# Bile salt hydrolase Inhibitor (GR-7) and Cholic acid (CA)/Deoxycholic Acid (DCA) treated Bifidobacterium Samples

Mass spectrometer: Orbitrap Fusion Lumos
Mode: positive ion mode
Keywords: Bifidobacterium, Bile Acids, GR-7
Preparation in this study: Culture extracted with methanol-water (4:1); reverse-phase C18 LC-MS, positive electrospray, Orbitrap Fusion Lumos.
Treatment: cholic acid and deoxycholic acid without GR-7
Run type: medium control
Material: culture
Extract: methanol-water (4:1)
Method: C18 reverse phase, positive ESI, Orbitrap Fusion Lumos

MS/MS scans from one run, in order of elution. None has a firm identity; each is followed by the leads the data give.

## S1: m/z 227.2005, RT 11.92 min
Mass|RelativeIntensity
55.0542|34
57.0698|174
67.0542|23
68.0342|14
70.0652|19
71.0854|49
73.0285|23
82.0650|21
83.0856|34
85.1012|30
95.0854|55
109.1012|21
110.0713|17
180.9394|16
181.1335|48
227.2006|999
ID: Low-mass fragments fit 95.0854 C7H11+, 83.0856 C6H11+, 71.0854 C5H11+, 57.0698 C4H9+, 55.0542 C4H7+.

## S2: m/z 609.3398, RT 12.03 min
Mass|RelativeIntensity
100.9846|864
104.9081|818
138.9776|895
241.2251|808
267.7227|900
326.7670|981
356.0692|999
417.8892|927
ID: Ion formula probably C34H50NaO8+. Another ion of the same compound would help confirm this. Some main peaks are unassigned, so the spectrum may be mixed.

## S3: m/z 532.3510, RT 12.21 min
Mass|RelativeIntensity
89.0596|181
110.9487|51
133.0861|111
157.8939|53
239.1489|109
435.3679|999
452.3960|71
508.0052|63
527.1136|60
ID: Tentatively CCCCCCCCCCCCCCOCCOCCOCCOCCOCCOS(=O)(=O)O or a related isomer (C24H50O9S, [M+NH4]+).
Chance of each structure for C24H50O9S [M+NH4]+: CCCCCCCCCCCCCCOCCOCCOCCOCCOCCOS(=O)(=O)O: 52%; not listed: 48%

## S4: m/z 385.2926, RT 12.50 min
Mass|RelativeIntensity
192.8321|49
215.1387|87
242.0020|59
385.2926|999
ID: Composition C20H42NaO5+; not identified further. Another ion of the same compound would help confirm this.

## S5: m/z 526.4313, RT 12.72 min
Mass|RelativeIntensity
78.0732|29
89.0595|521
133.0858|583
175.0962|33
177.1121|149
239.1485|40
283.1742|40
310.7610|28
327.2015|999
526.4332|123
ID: Likely formula C27H56O8 ([M+NH4]+, ion C27H60NO8+).

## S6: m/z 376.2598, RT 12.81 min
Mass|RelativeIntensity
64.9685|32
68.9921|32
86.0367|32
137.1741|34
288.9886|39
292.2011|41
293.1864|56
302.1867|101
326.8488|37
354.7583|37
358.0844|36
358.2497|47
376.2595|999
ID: Neutral losses: H2O to 358.2497. Ion formula probably C21H34N3O3+.

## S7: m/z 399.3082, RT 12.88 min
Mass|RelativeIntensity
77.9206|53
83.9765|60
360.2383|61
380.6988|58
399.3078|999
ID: Composition C21H44NaO5+; not identified further. Another ion of the same compound would help confirm this.

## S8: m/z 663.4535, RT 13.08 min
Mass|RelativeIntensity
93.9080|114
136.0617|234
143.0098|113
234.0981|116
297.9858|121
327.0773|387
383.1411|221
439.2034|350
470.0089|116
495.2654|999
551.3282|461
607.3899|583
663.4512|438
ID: Neutral losses: C4H8 to 607.3899. [M+H]+ of C42H63O4P; probably Tris(2,4-di-tert-butylphenyl)phosphate, CC(C)(C)c1ccc(OP(=O)(Oc2ccc(C(C)(C)C)cc2C(C)(C)C)Oc2ccc(C(C)(C)C)cc2C(C)(C)C)c(C(C)(C)C)c1 or a near isomer.
Chance of each structure for C42H63O4P [M+H]+: Tris(2,4-di-tert-butylphenyl)phosphate, CC(C)(C)c1ccc(OP(=O)(Oc2ccc(C(C)(C)C)cc2C(C)(C)C)Oc2ccc(C(C)(C)C)cc2C(C)(C)C)c(C(C)(C)C)c1: 38%; tris(3,5-ditert-butylphenyl) phosphate, CC(C)(C)c1cc(OP(=O)(Oc2cc(C(C)(C)C)cc(C(C)(C)C)c2)Oc2cc(C(C)(C)C)cc(C(C)(C)C)c2)cc(C(C)(C)C)c1: 4%; not listed: 58%

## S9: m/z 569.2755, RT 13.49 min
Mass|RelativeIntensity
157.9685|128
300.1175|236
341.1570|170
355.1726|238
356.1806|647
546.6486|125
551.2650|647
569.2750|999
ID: Neutral losses: H2O to 551.2650. Tentative formulas, best first: C27H46NaO9S+ (81% of fragment height). Top candidate: [M+Na]+ of C27H46O9S.

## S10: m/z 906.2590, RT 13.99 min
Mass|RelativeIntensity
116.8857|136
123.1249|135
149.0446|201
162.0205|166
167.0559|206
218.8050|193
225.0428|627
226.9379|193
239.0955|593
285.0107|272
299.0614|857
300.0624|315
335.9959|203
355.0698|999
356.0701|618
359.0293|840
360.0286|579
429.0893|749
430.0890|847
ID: Likely siloxane background ion.

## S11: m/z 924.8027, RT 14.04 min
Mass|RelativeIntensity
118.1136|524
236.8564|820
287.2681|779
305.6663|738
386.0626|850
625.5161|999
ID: Ion formula probably C59H106NO6+. Some main peaks are unassigned, so the spectrum may be mixed.

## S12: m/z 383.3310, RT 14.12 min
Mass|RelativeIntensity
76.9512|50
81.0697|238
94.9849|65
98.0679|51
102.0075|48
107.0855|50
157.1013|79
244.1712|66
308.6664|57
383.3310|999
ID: Low-mass fragments fit 157.1013 C12H13+, 107.0855 C8H11+, 81.0697 C6H9+. Tentative formulas, best first: C27H43O+ (41% of fragment height).

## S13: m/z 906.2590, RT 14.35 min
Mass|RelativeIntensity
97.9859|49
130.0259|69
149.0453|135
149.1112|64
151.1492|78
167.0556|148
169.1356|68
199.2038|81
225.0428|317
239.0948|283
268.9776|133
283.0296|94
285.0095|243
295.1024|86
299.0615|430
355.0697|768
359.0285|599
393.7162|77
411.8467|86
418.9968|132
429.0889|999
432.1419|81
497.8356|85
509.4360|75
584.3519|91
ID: Likely siloxane background ion.

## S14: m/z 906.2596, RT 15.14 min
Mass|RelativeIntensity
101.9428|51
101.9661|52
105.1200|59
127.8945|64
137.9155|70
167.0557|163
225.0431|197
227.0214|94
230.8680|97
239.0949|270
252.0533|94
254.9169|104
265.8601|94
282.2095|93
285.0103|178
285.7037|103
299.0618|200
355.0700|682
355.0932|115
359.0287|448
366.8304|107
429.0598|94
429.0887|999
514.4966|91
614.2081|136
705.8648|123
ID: Likely siloxane background ion. This scan alone may not settle the call.

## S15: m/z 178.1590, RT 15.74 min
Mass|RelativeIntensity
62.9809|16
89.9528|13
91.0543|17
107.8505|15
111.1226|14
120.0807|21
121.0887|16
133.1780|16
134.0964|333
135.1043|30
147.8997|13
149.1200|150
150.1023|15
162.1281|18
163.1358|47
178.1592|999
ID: Likely formula C12H19N ([M+H]+, ion C12H20N+).
